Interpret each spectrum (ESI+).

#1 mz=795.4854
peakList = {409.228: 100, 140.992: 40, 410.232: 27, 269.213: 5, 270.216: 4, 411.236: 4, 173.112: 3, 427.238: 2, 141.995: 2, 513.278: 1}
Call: Tentative composition C48H68NaO8+. Much of the strong signal is not assigned to this ion. RT 5.5 min.

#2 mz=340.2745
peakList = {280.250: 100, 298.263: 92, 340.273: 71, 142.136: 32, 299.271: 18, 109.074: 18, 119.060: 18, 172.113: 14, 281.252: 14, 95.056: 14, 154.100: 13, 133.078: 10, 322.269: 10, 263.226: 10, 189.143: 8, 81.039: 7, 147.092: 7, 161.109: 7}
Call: Losses from the precursor: C2H2O to 298.263. Fragments with one fitting formula: 147.092 C9H11N2+, 119.060 C7H7N2+. RT 5.6 min.

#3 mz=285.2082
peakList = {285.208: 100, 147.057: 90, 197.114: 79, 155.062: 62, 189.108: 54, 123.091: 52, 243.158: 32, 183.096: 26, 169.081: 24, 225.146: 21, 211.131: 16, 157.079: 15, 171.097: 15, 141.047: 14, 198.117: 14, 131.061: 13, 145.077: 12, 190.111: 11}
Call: Fragments with one fitting formula: 123.091 C7H11N2+. RT 6.0 min.

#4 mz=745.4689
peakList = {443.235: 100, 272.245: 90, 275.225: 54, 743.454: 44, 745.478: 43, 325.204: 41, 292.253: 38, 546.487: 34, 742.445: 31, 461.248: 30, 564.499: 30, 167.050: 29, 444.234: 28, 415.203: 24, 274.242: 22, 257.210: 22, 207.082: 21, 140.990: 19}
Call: Not annotated. RT 6.3 min.

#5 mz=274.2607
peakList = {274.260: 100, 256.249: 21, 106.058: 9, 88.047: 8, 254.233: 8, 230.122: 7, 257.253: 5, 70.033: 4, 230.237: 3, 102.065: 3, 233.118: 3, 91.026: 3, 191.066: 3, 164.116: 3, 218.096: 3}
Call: Losses from the precursor: H2O to 256.249. Fragments with one fitting formula: 102.065 C3H8N3O+. RT 7.4 min.

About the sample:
Species: Cortinarius anomalus
MS platform: impact HD
Study design: Wild mushroom fruiting bodies collected at a regional mushroom festival were profiled by untargeted LC-MS/MS to catalogue their metabolites. Samples are many different species with no treatment groups; blanks and QC runs are included.
Extract: methanol
Material: mushroom fruiting body tissue
Setting: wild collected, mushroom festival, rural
Dataset: Mount Pisgah Mushrooms 2019 Samples
